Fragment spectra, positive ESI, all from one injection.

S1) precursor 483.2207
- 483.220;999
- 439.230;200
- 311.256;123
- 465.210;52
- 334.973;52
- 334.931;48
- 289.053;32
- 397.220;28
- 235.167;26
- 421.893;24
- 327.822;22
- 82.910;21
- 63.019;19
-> Precursor loses H2O to 465.210, C3H2O3 to 397.220. Tentative formulas, best first: C22H36NaO10+ (60% of fragment height). If right, neutral C22H36O10, [M+Na]+. Assuming C22H36NaO10+: peaks explained: 465.210 C22H34NaO9+, 439.230 C21H36NaO8+, 397.220 C19H34NaO7+, 289.053 C9H14NaO9+, 235.167 C13H24NaO2+. RT = 5.9 min

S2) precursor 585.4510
- 585.451;999 precursor
- 95.086;157 C7H11+
- 81.070;151 C6H9+
- 567.440;140 C37H59O4+ loss of H2O
- 109.101;138 C8H13+
- 121.101;132 C9H13+
- 307.227;114 C19H31O3+
- 135.117;113 C10H15+
- 133.101;110 C10H13+
- 67.055;103 C5H7+
- 147.117;101 C11H15+
- 493.405;98 C34H53O2+ loss of C3H8O3
- 123.117;98 C9H15+
- 335.258;96 C21H35O3+
- 261.221;89 C18H29O+
- 159.117;87 C12H15+
- 173.132;85 C13H17+
- 309.242;81 C19H33O3+
-> Best ion formula, uncertain: C37H61O5+. RT = 6.9 min

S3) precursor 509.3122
- 491.300;999 C28H43O7+ loss of H2O
- 509.310;433 precursor
- 445.295;291 C27H41O5+ loss of CH2O2 + H2O
- 473.290;118 C28H41O6+ loss of 2 H2O
- 429.299;77 C27H41O4+ loss of CH4O4
- 427.284;74 C27H39O4+ loss of CH6O4
- 249.111;61 C14H17O4+
- 455.279;41 C28H39O5+ loss of 3 H2O
- 237.111;41
-> Best ion formula, uncertain: C28H45O8+. (p = 0.72). RT = 5.6 min

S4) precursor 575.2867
- 438.202;999 C24H28N3O5+ loss of C8H11NO
- 408.191;871 C23H26N3O4+ loss of C9H13NO2
- 575.285;768 precursor
- 545.275;180 C31H37N4O5+ loss of CH2O
- 408.138;42
-> Best ion formula, uncertain: C32H39N4O6+. (p = 0.63). RT = 5.1 min

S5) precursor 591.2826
- 573.270;999 C32H37N4O6+ loss of H2O
- 591.281;906 precursor
- 436.186;862 C24H26N3O5+ loss of C8H13NO2
- 406.175;388 C23H24N3O4+ loss of C9H15NO3
- 543.258;239 C31H35N4O5+ loss of CH4O2
- 454.197;177 C24H28N3O6+ loss of C8H11NO
- 334.971;134
- 410.205;90
- 334.930;56
- 224.830;43
-> C32H39N4O7+; most likely C32H38N4O7 as [M+H]+. No structure assigned. (p = 0.83). RT = 5.5 min

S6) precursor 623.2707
- 623.270;999 precursor
- 605.260;916 C32H37N4O8+ loss of H2O
- 575.249;351 C31H35N4O7+ loss of CH4O2
- 436.186;93 C24H26N3O5+ loss of C8H13NO4
- 406.175;52 C23H24N3O4+
-> C32H39N4O9+; most likely C32H38N4O9 as [M+H]+. No structure assigned. A better scan would help confirm this. (p = 0.71). RT = 5.0 min

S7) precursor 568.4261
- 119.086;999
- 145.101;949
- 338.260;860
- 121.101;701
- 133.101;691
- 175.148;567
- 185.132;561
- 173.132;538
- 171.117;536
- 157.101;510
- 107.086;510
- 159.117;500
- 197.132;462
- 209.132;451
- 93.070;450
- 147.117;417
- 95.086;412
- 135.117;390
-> Fragments with one fitting formula: 173.132 C13H17+, 171.117 C13H15+, 159.117 C12H15+, 157.101 C12H13+, 147.117 C11H15+, 145.101 C11H13+, 135.117 C10H15+, 133.101 C10H13+, 121.101 C9H13+, 119.086 C9H11+, 107.086 C8H11+, 95.086 C7H11+, 93.070 C7H9+. Tentative formulas, best first: C38H54N3O+ (100% of fragment height). RT = 7.1 min

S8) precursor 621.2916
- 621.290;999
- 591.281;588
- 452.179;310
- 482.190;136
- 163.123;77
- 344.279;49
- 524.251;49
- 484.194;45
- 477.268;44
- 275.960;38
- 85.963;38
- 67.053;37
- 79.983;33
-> Precursor loses CH2O to 591.281. Fragments with one fitting formula: 163.123 C10H15N2+. RT = 5.1 min

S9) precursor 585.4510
- 585.451;999 precursor
- 95.086;148 C7H11+
- 567.440;148 C37H59O4+ loss of H2O
- 109.101;134 C8H13+
- 307.226;134 C19H31O3+
- 121.101;130 C9H13+
- 81.070;125 C6H9+
- 135.117;117 C10H15+
- 133.101;115 C10H13+
- 147.117;104 C11H15+
- 493.404;95 C34H53O2+ loss of C3H8O3
- 335.258;93 C21H35O3+
- 215.179;92 C16H23+
- 309.242;87 C19H33O3+
- 123.117;86 C9H15+
- 159.117;83 C12H15+
- 149.132;77 C11H17+
- 231.174;75 C16H23O+
-> Best ion formula, uncertain: C37H61O5+. RT = 7.2 min

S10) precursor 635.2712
- 456.213;999 C24H30N3O6+ loss of C9H9NO3
- 426.202;627 C23H28N3O5+
- 635.270;412 precursor
- 382.212;217 C22H28N3O3+
- 587.248;130 C32H35N4O7+ loss of CH4O2
- 482.192;91 C25H28N3O7+ loss of C8H11NO2
- 605.261;85 C32H37N4O8+ loss of CH2O
-> C33H39N4O9+; most likely C33H38N4O9 as [M+H]+. No structure assigned. Likely class: Tetrapyrroles and derivatives. A better scan would help confirm this. (p = 0.86). RT = 5.1 min

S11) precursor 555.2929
- 155.010;999 C3H8O5P+
- 313.273;743 C19H37O3+
- 239.236;123 C16H31O+
- 95.086;94 C7H11+
- 57.071;93 C4H9+
- 98.985;84 H4O4P+
- 71.086;77 C5H11+
- 317.062;76 C9H18O10P+
- 393.240;64 C19H38O6P+ loss of C6H10O5
- 85.102;59 C6H13+
- 109.101;55 C8H13+
- 83.086;54 C6H11+
- 401.290;52 C22H41O6+ loss of C3H7O5P
- 81.070;51 C6H9+
- 109.028;45 C6H5O2+
-> A weak lead: LPI 16:0, C25H49O12P, [M+H-H2O]+. (p = 0.68). RT = 7.2 min

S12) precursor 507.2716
- 335.257;999 C21H35O3+ loss of C3H9O6P
- 261.222;136 C18H29O+
- 155.010;129 C3H8O5P+
- 95.086;117 C7H11+
- 317.247;108 C21H33O2+ loss of C3H11O7P
- 81.070;94 C6H9+
- 195.002;79
- 135.116;78 C10H15+
- 173.021;76 C3H10O6P+
- 507.277;76 precursor
- 133.101;67 C10H13+
- 107.086;63 C8H11+
- 93.070;61 C7H9+
- 121.101;60 C9H13+
- 161.132;57 C12H17+
- 105.070;53 C8H9+
- 471.253;53 C24H40O7P+ loss of 2 H2O
- 313.273;51 C19H37O3+ loss of C5H7O6P
-> Probably LPG 18:3, C24H43O9P, as [M+H]+. (p = 0.88). RT = 6.3 min

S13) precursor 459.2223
- 193.159;999 C13H21O+
- 211.169;992 C13H23O2+
- 135.117;881 C10H15+
- 175.148;565 C13H19+
- 109.101;483 C8H13+
- 119.086;341 C9H11+
- 133.101;115 C10H13+
- 95.086;100 C7H11+
- 137.096;81 C9H13O+
- 99.081;77 C6H11O+
- 121.101;74 C9H13+
- 85.029;67 C4H5O2+
- 127.039;61 C6H7O3+
- 151.148;56 C11H19+
- 149.132;52 C11H17+
- 123.081;51 C8H11O+
- 107.086;44 C8H11+
-> [M+H]+ of C22H34O10; a weak lead is CC1=CC(=O)CC(C)(C)C1CCC(C)OC1OC(COC(=O)CC(=O)O)C(O)C(O)C1O or something close to it. Likely class: Fatty Acyls. (p = 0.70). RT = 5.1 min.
Candidates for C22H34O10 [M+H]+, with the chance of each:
  CC1=CC(=O)CC(C)(C)C1CCC(C)OC1OC(COC(=O)CC(=O)O)C(O)C(O)C1O 0.70
  other 0.30

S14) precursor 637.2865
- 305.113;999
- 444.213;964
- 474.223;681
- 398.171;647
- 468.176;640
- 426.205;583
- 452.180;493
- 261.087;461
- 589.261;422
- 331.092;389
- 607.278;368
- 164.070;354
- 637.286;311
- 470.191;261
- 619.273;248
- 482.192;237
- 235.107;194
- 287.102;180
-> Precursor loses CH2O to 607.278. Tentative formulas, best first: C33H41N4O9+ (91% of fragment height). RT = 5.0 min

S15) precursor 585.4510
- 585.451;999 precursor
- 95.086;155 C7H11+
- 307.226;142 C19H31O3+
- 81.070;134 C6H9+
- 121.101;132 C9H13+
- 567.440;129 C37H59O4+ loss of H2O
- 109.101;119 C8H13+
- 135.117;111 C10H15+
- 493.404;107 C34H53O2+ loss of C3H8O3
- 133.101;106 C10H13+
- 147.117;106 C11H15+
- 335.258;97 C21H35O3+
- 231.174;92 C16H23O+
- 123.117;90 C9H15+
- 261.221;89 C18H29O+
- 67.055;87 C5H7+
- 149.132;86 C11H17+
- 215.180;82 C16H23+
-> Best ion formula, uncertain: C37H61O5+. RT = 7.7 min

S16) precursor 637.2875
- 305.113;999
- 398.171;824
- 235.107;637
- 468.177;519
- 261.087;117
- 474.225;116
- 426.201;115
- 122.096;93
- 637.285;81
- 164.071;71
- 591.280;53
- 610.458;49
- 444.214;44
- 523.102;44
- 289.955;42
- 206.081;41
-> Best ion formula, uncertain: C32H45O13+. A better scan would help confirm this. Much of the strong signal is not assigned to this ion. RT = 5.4 min

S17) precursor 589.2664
- 426.201;999 C23H28N3O5+ loss of C9H9NO2
- 287.055;225 C15H11O6+
- 589.265;179 precursor
- 452.180;93 C24H26N3O6+ loss of C8H11NO
- 334.954;78
- 141.055;45 C7H9O3+
-> Best ion formula, uncertain: C32H37N4O7+. A better scan would help confirm this. (p = 0.77). RT = 5.6 min

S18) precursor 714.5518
- 262.253;999 C18H32N+
- 516.477;226 C34H62NO2+ loss of C6H14O7
- 534.488;134 C34H64NO3+ loss of C6H12O6
- 280.263;98 C18H34NO+
- 250.253;74 C17H32N+
- 272.258;64 C16H34NO2+
- 573.486;56 C37H65O4+ loss of C3H11NO5
- 518.492;54 C34H64NO2+ loss of C6H12O7
- 233.226;46 C17H29+
- 504.478;45 C33H62NO2+
- 245.225;41 C18H29+
-> A weak lead: HexCer 34:2;O3, C40H75NO9, [M+H]+. (p = 0.63). RT = 7.1 min

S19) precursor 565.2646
- 271.205;999 C19H27O+
- 253.195;574 C19H25+
- 299.200;245 C20H27O2+
- 317.210;119 C20H29O3+
- 127.039;99 C6H7O3+
- 243.210;90 C18H27+
- 85.029;53 C4H5O2+
-> Best ion formula, uncertain: C29H41O11+. (p = 0.79). RT = 6.2 min

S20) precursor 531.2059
- 313.162;999 C14H26NaO6+
- 531.203;796 precursor
- 487.215;630 C21H36NaO11+ loss of CO2
- 375.090;200 C13H20NaO11+ loss of C9H16O2
- 334.957;169
- 409.184;132
- 423.147;63 C15H28NaO12+ loss of C7H8O
- 241.032;59 C8H10NaO7+
- 177.088;57 C9H14NaO2+
- 186.966;54
- 344.305;49
- 134.109;44
-> C22H36NaO13+; most likely C22H36O13 as [M+Na]+. No structure assigned. A better scan would help confirm this. (p = 0.73). RT = 5.4 min

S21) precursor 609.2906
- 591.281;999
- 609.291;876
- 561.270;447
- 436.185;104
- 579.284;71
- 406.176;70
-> Precursor loses H2O to 591.281. Tentative formulas, best first: C32H41N4O8+ (100% of fragment height). RT = 5.0 min

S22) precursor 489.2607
- 335.258;999 C21H35O3+ loss of C3H7O5P
- 155.010;469 C3H8O5P+
- 261.221;326 C18H29O+
- 243.210;180 C18H27+
- 317.247;146 C21H33O2+ loss of C3H9O6P
- 81.070;131 C6H9+
- 95.086;119 C7H11+
- 471.251;114 C24H40O7P+ loss of H2O
- 121.101;88 C9H13+
- 109.102;83 C8H13+
- 173.133;77 C13H17+
- 149.132;77 C11H17+
- 147.117;70 C11H15+
- 135.117;69 C10H15+
- 123.117;67 C9H15+
- 133.101;65 C10H13+
- 98.984;63 H4O4P+
- 229.048;63 C6H14O7P+
-> Best ion formula, uncertain: C24H42O8P+. Likely class: Glycerophospholipids. (p = 0.79). RT = 6.6 min

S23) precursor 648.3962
- 271.242;999 C20H31+
- 289.252;300 C20H33O+
- 149.132;280 C11H17+
- 109.101;241 C8H13+
- 189.164;232 C14H21+
- 175.148;203 C13H19+
- 123.117;192 C9H15+
- 95.086;192 C7H11+
- 233.190;165 C16H25O+
- 161.133;159 C12H17+
- 85.029;146 C4H5O2+
- 163.148;139 C12H19+
- 145.049;131 C6H9O4+
- 215.179;127 C16H23+
- 81.070;118 C6H9+
- 135.116;117 C10H15+
- 121.101;86 C9H13+
- 147.116;84 C11H15+
-> [M+NH4]+ of C32H54O12; a weak lead is Lyciumoside I, C=CC(C)(CCC=C(C)CCC=C(C)CCC=C(C)COC1OC(CO)C(O)C(O)C1O)OC1OC(CO)C(O)C(O)C1O or something close to it. Likely class: Prenol lipids. (p = 0.52). RT = 5.3 min

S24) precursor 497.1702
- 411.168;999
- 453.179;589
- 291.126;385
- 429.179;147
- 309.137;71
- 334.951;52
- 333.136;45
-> Probably not a sample metabolite as such: nickel adduct ion, NiC18H37N3O7S+. (p = 0.57). RT = 5.2 min

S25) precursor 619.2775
- 456.212;999 C24H30N3O6+ loss of C9H9NO2
- 426.202;659 C23H28N3O5+ loss of C10H11NO3
- 619.276;278 precursor
- 382.212;184 C22H28N3O3+
- 482.192;130 C25H28N3O7+ loss of C8H11NO
- 589.263;68
- 452.181;68 C24H26N3O6+ loss of C9H13NO2
-> Best ion formula, uncertain: C33H39N4O8+. A better scan would help confirm this. (p = 0.73). RT = 5.4 min

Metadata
Source: Dryopteris
Instrument: Orbitrap Fusion
Sample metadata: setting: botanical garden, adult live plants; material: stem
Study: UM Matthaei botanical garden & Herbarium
Tags: Plant peptides
